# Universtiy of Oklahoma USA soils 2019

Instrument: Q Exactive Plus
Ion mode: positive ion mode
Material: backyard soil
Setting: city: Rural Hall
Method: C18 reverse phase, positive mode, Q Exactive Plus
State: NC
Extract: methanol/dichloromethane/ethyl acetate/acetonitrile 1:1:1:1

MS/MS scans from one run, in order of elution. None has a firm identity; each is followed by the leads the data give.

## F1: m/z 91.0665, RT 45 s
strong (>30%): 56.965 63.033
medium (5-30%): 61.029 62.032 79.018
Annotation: Not annotated.

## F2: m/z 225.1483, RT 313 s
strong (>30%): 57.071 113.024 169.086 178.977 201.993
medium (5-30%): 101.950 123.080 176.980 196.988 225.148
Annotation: C13H21O3+; most likely C13H20O3 as [M+H]+. No structure assigned. Estimated probability 0.73.
Ranked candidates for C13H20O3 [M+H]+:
- 0.07 Octyl 2-furoate, CCCCCCCCOC(=O)c1ccco1
- 0.03 Conexipyrone C, CCC(C)CCc1oc(=O)c(C)c(O)c1C
- 0.90 none of these
Assigned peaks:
- 57.071 = C4H9+
- 113.024 = C5H5O3+
- 123.080 = C8H11O+
- 169.086 = C9H13O3+ loss of C4H8
- 225.148 = C13H21O3+ precursor

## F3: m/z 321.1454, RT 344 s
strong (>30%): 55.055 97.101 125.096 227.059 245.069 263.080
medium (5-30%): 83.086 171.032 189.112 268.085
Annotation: Small ions: 97.101 C7H13+, 83.086 C6H11+, 55.055 C4H7+. Tentative formulas, best first: C16H21N2O5+, score 0.18.

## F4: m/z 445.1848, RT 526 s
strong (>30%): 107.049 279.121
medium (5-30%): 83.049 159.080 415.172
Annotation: Tentative composition C24H29O8+. Estimated probability 0.84.
Assigned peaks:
- 83.049 = C5H7O+
- 107.049 = C7H7O+
- 159.080 = C11H11O+
- 279.121 = C15H19O5+

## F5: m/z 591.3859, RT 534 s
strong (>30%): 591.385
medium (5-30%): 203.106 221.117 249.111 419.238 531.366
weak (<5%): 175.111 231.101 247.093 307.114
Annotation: C32H56NaO8+; most likely C32H56O8 as [M+Na]+. No structure assigned. Estimated probability 0.82.
Assigned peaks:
- 175.111 = C12H15O+
- 247.093 = C12H16NaO4+
- 419.238 = C22H36NaO6+
- 531.366 = C30H52NaO6+ loss of C2H4O2
- 591.385 = C32H56NaO8+ precursor

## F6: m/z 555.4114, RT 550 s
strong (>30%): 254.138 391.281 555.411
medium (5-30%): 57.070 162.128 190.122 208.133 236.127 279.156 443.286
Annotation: Small ions: 162.128 C11H16N+, 57.070 C4H9+. Tentative formulas, best first: C29H55N4O6+, score 0.08.

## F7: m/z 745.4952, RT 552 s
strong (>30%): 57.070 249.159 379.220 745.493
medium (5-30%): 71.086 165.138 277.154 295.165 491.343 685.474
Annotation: Neutral losses: C2H4O2 to 685.474. Small ions: 71.086 C5H11+, 57.070 C4H9+.

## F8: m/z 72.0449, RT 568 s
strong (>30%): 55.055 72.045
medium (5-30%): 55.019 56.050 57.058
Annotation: Composition C3H6NO+; not identified further. Another ion of the same compound would help confirm this.

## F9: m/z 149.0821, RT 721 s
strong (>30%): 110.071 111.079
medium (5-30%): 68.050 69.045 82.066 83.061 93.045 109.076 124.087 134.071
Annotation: Tentative composition C7H9N4+. Estimated probability 0.90.
Assigned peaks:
- 68.050 = C4H6N+ loss of C3H3N3
- 69.045 = C3H5N2+ loss of C4H4N2
- 82.066 = C5H8N+ loss of C2HN3
- 83.061 = C4H7N2+ loss of C3H2N2
- 93.045 = C5H5N2+ loss of C2H4N2
- 109.076 = C6H9N2+ loss of CN2
- 110.071 = C5H8N3+ loss of C2HN
